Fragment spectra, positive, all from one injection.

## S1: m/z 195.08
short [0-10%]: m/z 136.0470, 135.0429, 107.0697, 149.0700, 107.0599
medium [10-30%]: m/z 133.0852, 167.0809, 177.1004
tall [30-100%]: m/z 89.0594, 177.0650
Fragments with one fitting formula: 133.0852 C6H13O3+, 107.0697 C4H11O3+, 89.0594 C4H9O2+. No confident formula. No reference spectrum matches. It comes off at 60 s.

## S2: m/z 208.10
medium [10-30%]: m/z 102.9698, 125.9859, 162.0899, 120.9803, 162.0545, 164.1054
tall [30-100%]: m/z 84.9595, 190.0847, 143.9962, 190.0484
No confident formula. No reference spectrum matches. It comes off at 62 s.

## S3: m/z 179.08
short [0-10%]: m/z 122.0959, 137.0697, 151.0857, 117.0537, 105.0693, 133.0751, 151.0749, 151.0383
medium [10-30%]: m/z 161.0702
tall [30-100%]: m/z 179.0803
Fragments with one fitting formula: 151.0857 C8H11N2O+, 151.0749 C9H11O2+, 133.0751 C8H9N2+, 105.0693 C8H9+. No confident formula. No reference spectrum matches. It comes off at 62 s.

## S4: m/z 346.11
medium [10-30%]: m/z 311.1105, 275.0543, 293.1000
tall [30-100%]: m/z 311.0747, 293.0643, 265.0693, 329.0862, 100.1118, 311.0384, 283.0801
Fragments with one fitting formula: 100.1118 C6H14N+. No confident formula. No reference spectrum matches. It comes off at 62 s.

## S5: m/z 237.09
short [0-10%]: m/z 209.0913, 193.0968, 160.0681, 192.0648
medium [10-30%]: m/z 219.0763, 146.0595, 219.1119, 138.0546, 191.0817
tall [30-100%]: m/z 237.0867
Likely calcium adduct ion: CaC10H17N2O2+. It comes off at 63 s.

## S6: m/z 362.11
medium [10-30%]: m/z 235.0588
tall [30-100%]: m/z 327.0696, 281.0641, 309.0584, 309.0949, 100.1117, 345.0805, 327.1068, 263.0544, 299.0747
Likely metal adduct ion. It comes off at 63 s.

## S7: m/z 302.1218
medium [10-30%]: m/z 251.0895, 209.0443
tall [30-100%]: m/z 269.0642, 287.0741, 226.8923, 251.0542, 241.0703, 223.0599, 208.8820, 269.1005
No confident formula. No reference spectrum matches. It comes off at 65 s.

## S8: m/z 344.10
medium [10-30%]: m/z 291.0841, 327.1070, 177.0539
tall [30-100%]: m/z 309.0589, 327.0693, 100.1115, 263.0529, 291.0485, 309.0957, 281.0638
Fragments with one fitting formula: 100.1115 C6H14N+. No confident formula. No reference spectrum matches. It comes off at 65 s.

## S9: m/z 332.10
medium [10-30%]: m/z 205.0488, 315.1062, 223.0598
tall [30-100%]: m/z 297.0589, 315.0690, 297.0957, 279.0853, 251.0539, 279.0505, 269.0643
No confident formula. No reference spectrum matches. It comes off at 66 s.

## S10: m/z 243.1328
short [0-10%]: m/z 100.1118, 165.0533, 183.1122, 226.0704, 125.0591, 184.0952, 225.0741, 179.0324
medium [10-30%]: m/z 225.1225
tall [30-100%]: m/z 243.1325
Fragments with one fitting formula: 125.0591 C7H9O2+, 100.1118 C6H14N+. No confident formula. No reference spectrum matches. It comes off at 67 s.

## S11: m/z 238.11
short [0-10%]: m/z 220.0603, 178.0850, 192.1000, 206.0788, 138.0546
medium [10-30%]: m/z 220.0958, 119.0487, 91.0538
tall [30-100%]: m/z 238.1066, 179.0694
Fragments with one fitting formula: 91.0538 C7H7+. No confident formula. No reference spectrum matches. It comes off at 69 s.

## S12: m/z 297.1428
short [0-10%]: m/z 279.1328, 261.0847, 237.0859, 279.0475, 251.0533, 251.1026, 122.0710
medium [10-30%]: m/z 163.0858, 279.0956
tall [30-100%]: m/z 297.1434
Fragments with one fitting formula: 122.0710 C6H8N3+. No confident formula. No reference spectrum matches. It comes off at 69 s.

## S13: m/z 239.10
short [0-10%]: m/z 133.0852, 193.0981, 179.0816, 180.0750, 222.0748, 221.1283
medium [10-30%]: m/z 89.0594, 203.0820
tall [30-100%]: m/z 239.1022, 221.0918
Fragments with one fitting formula: 133.0852 C6H13O3+, 89.0594 C4H9O2+. No confident formula. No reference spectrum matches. It comes off at 70 s.

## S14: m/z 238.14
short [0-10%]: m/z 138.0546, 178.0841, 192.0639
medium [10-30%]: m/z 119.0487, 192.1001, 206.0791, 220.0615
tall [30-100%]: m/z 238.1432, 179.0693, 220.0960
No confident formula. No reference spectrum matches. It comes off at 73 s.

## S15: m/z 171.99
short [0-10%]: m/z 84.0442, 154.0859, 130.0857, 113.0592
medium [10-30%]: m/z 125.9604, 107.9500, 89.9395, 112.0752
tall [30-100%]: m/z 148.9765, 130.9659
Likely inorganic or metal-containing ion. It comes off at 78 s.

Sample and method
Source given for the study: environmental samples
Mass spectrometer: Q Exactive
Sample: method: C18 reverse phase, positive mode, Q Exactive; material: soil dissolved organic matter; extract: solid phase extraction (PPL), methanol
Data set: Soil DOM
Tags: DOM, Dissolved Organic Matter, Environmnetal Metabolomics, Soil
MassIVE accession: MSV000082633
